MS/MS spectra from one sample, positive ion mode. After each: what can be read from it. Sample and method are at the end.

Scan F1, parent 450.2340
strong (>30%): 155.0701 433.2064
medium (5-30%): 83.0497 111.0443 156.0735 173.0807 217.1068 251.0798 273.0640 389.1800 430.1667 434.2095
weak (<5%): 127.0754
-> Likely 1,4,7,14,17,20-hexaoxacyclohexacosane-8,13,21,26-tetrone, O=C1CCCCC(=O)OCCOCCOC(=O)CCCCC(=O)OCCOCCO1 (C20H32O10, [M+NH4]+). Class: Carboxylic acids and derivatives. (p = 0.73). RT = 336 s.
Ranked candidates for C20H32O10 [M+NH4]+: 1,4,7,14,17,20-hexaoxacyclohexacosane-8,13,21,26-tetrone, O=C1CCCCC(=O)OCCOCCOC(=O)CCCCC(=O)OCCOCCO1: 0.73 | not listed: 0.27
Assigned peaks: 433.2064 = C20H33O10+ (loss of NH3) | 389.1800 = C18H29O9+ (loss of C2H7NO) | 217.1068 = C10H17O5+ | 173.0807 = C8H13O4+ | 127.0754 = C7H11O2+ | 111.0443 = C6H7O2+ | 83.0497 = C5H7O+

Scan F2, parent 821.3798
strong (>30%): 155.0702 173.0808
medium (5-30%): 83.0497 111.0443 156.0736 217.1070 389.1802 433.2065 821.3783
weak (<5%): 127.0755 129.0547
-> Tentative composition C38H61O19+. (p = 0.58). RT = 341 s.
Ranked candidates for C38H60O19 [M+H]+: O=C1CCCCC(=O)OCCOCCOC(=O)CCCCC(=O)OCCOC(=O)CCCCC(=O)OCCOCCOC(=O)CCCCC(=O)OCCOCCO1 (in silico): 0.18 | not listed: 0.82
Assigned peaks: 821.3783 = precursor | 433.2065 = C20H33O10+ | 389.1802 = C18H29O9+ | 217.1070 = C10H17O5+ | 173.0808 = C8H13O4+ | 129.0547 = C6H9O3+ | 127.0755 = C7H11O2+ | 111.0443 = C6H7O2+ | 83.0497 = C5H7O+

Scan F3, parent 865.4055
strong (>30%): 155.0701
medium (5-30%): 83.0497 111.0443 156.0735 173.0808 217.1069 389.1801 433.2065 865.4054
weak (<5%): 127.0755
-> Tentative composition C40H65O20+. (p = 0.81). RT = 338 s.
Assigned peaks: 865.4054 = precursor | 433.2065 = C20H33O10+ | 389.1801 = C18H29O9+ | 217.1069 = C10H17O5+ | 173.0808 = C8H13O4+ | 127.0755 = C7H11O2+ | 111.0443 = C6H7O2+ | 83.0497 = C5H7O+

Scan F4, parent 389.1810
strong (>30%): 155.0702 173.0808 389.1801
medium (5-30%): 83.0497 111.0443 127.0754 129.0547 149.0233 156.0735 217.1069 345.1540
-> Tentatively 1,4,7,14,17-pentaoxacyclotricosane-8,13,18,23-tetrone, O=C1CCCCC(=O)OCCOC(=O)CCCCC(=O)OCCOCCO1 (C18H28O9, [M+H]+). (p = 0.65). RT = 335 s.
Ranked candidates for C18H28O9 [M+H]+: 1,4,7,14,17-pentaoxacyclotricosane-8,13,18,23-tetrone, O=C1CCCCC(=O)OCCOC(=O)CCCCC(=O)OCCOCCO1: 0.65 | not listed: 0.35
Assigned peaks: 389.1801 = precursor | 345.1540 = C16H25O8+ (loss of C2H4O) | 217.1069 = C10H17O5+ | 173.0808 = C8H13O4+ | 149.0233 = C8H5O3+ | 129.0547 = C6H9O3+ | 127.0754 = C7H11O2+ | 111.0443 = C6H7O2+ | 83.0497 = C5H7O+

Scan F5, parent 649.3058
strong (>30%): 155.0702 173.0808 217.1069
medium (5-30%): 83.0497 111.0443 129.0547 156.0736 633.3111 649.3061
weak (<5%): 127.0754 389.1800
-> Tentative composition C30H49O15+. (p = 0.66). RT = 335 s.
Ranked candidates for C30H48O15 [M+H]+: O=C1CCCCC(=O)OCCOCCOC(=O)CCCCC(=O)OCCOCCOC(=O)CCCCC(=O)OCCOCCO1 (in silico): 0.22 | not listed: 0.78
Assigned peaks: 649.3061 = precursor | 389.1800 = C18H29O9+ | 217.1069 = C10H17O5+ | 173.0808 = C8H13O4+ | 129.0547 = C6H9O3+ | 127.0754 = C7H11O2+ | 111.0443 = C6H7O2+ | 83.0497 = C5H7O+

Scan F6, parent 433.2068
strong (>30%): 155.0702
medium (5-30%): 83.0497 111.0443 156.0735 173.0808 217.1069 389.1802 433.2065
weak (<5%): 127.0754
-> Tentatively 1,4,7,14,17,20-hexaoxacyclohexacosane-8,13,21,26-tetrone, O=C1CCCCC(=O)OCCOCCOC(=O)CCCCC(=O)OCCOCCO1 (C20H32O10, [M+H]+). (p = 0.67). RT = 340 s.
Ranked candidates for C20H32O10 [M+H]+: 1,4,7,14,17,20-hexaoxacyclohexacosane-8,13,21,26-tetrone, O=C1CCCCC(=O)OCCOCCOC(=O)CCCCC(=O)OCCOCCO1: 0.67 | not listed: 0.33
Assigned peaks: 433.2065 = precursor | 389.1802 = C18H29O9+ (loss of C2H4O) | 217.1069 = C10H17O5+ | 173.0808 = C8H13O4+ | 127.0754 = C7H11O2+ | 111.0443 = C6H7O2+ | 83.0497 = C5H7O+

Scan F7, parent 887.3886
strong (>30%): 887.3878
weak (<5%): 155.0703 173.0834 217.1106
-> Likely formula C40H64O20 ([M+Na]+, ion C40H64NaO20+). Another ion of the same compound would help confirm this. (p = 0.85). RT = 339 s

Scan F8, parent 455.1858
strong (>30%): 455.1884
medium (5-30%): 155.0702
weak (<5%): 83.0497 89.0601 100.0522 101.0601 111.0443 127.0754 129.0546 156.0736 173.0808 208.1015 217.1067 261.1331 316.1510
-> Tentatively Lactone G (AA-DEG), O=C1CCCCC(=O)OCCOCCO1 (C10H16O5, [2M+Na]+). Another ion of the same compound would help confirm this. (p = 0.53). RT = 340 s.
Assigned peaks: 455.1884 = precursor | 173.0808 = C8H13O4+ | 129.0546 = C6H9O3+ | 127.0754 = C7H11O2+ | 111.0443 = C6H7O2+ | 101.0601 = C5H9O2+ | 89.0601 = C4H9O2+ | 83.0497 = C5H7O+

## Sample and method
Source: Homo sapiens
Acquired on: Q Exactive
Preparation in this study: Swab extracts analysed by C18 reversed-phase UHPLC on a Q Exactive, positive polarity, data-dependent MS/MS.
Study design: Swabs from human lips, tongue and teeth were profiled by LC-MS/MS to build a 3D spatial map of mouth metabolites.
Material: mouth swab
Method: C18 RP-UHPLC, Q Exactive, positive mode
Dataset: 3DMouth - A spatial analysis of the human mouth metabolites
Keywords: Human, Swab, Mouth, Teeth
